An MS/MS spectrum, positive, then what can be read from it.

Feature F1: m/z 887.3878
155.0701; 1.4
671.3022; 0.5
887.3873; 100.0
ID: Likely formula C40H64O20 ([M+Na]+, ion C40H64NaO20+). Another ion of the same compound would help confirm this. (p = 0.85). Elutes at 339 s.
Peak formulas, by exact mass: 887.3873 = precursor; 671.3022 = C25H51O20+

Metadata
Sample origin: Homo sapiens
Instrument: Q Exactive
Preparation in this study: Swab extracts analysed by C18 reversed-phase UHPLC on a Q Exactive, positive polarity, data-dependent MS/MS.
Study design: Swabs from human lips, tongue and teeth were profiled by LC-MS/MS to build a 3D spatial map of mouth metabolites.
Method: C18 RP-UHPLC, Q Exactive, positive mode
Material: mouth swab
Data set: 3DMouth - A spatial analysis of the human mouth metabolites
